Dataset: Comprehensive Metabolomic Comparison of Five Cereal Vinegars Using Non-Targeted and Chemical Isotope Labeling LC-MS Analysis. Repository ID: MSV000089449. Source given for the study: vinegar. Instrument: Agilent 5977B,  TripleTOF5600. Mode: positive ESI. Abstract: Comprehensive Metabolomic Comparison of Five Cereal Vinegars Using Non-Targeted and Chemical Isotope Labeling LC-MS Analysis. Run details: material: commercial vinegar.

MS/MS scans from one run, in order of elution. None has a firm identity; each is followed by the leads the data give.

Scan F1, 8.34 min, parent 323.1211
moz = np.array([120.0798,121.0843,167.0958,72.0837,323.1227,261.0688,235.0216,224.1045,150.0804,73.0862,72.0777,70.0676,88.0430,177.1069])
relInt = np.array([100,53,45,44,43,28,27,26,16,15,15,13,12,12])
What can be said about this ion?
Composition C13H20N2NaO6+; not identified further. Another ion of the same compound would help confirm this.

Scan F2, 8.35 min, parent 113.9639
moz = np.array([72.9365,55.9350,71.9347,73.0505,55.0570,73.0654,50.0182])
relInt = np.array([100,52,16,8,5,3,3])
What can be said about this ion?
Likely inorganic or metal-containing ion.

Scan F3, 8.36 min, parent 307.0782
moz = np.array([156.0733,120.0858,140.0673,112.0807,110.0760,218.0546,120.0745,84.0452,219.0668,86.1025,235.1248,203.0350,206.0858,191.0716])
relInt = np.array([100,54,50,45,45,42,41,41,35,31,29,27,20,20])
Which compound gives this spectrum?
Low-mass fragments fit 84.0452 C4H6NO+.

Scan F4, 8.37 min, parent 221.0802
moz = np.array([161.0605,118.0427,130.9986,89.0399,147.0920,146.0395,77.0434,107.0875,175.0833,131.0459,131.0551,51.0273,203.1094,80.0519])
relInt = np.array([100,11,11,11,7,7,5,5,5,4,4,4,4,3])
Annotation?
Neutral losses: C2H4O2 to 161.0605. Ion C12H13O4+, likely [M+H]+ of C12H12O4; structure open.

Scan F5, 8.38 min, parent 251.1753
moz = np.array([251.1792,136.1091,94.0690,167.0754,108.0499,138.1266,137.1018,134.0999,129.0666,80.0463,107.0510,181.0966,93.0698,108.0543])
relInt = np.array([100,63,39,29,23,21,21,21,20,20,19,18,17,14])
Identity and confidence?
Low-mass fragments fit 93.0698 C7H9+.

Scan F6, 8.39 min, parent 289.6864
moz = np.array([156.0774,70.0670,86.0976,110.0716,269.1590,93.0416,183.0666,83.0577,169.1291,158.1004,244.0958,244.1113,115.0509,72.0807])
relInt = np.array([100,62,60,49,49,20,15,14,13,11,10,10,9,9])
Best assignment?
Low-mass fragments fit 86.0976 C5H12N+, 72.0807 C4H10N+.

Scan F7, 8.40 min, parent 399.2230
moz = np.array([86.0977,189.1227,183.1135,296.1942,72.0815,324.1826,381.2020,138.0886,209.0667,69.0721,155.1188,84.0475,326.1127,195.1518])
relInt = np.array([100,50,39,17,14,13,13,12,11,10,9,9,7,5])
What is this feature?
Ion C18H31N4O6+, likely [M+H]+ of C18H30N4O6; structure open.

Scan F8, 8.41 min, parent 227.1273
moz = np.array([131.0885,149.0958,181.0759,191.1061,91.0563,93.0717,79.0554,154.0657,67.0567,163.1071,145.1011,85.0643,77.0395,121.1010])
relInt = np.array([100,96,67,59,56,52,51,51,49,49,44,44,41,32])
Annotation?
Neutral losses: 2 H2O to 191.1061. Composition C12H19O4+; not identified further. A better scan would help confirm this. Much of the strong signal is not assigned to this ion.

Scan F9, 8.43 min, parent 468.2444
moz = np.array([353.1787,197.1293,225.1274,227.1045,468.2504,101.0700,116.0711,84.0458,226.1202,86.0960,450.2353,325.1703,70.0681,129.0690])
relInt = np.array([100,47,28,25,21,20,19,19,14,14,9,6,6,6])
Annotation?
Low-mass fragments fit 116.0711 C5H10NO2+, 101.0700 C4H9N2O+, 86.0960 C5H12N+.

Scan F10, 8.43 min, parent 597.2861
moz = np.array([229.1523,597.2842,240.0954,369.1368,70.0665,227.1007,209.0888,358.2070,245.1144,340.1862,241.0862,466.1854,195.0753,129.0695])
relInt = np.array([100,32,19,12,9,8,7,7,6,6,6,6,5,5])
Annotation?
Ion C26H41N6O10+, likely [M+H]+ of C26H40N6O10; structure open. A better scan would help confirm this.

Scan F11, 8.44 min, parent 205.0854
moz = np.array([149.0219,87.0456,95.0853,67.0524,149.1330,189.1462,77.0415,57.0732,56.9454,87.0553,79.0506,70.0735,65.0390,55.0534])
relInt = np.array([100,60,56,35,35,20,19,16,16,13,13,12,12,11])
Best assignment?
Tentative composition C12H13O3+. Much of the strong signal is not assigned to this ion.

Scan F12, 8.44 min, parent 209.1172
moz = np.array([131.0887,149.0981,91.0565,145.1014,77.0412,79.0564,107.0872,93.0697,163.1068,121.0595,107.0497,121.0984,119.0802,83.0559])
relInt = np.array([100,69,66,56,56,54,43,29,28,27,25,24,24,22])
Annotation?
Neutral losses: CH2O2 + H2O to 145.1014. Composition C12H17O3+; not identified further. A better scan would help confirm this. Much of the strong signal is not assigned to this ion.

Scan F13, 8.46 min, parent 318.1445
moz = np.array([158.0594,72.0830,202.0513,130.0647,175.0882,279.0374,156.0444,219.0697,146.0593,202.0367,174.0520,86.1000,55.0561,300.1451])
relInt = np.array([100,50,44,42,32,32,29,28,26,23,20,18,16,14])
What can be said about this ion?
Assigned ions: 202.0513 C11H8NO3+, 158.0594 C10H8NO+, 130.0647 C9H8N+. Ion C16H20N3O4+, likely [M+H]+ of C16H19N3O4; structure open.

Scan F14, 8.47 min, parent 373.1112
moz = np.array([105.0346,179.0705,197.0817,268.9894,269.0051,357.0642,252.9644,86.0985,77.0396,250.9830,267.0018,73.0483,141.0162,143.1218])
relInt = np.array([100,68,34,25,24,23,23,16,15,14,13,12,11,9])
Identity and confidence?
Neutral losses: C6H8O6 to 197.0817. Fragment formulas: 179.0705 C10H11O3+, 105.0346 C7H5O+. [M+H]+ of C16H20O10; probably O=C(OCC(O)COC1OC(C(=O)O)C(O)C(O)C1O)c1ccccc1 or a near isomer. Class: Organooxygen compounds.
Ranked candidates for C16H20O10 [M+H]+: O=C(OCC(O)COC1OC(C(=O)O)C(O)C(O)C1O)c1ccccc1 0.35 | O=C(OCC(CO)OC1OC(C(=O)O)C(O)C(O)C1O)c1ccccc1 (in silico) 0.06 | not listed 0.59

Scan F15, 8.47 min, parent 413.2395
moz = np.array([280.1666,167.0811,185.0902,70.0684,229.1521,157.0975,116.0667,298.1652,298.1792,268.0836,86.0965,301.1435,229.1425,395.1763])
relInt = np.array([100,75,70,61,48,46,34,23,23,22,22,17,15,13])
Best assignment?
Assigned ions: 280.1666 C14H22N3O3+, 167.0811 C8H11N2O2+. Ion C19H33N4O6+, likely [M+H]+ of C19H32N4O6; structure open. Class: Polypeptides.
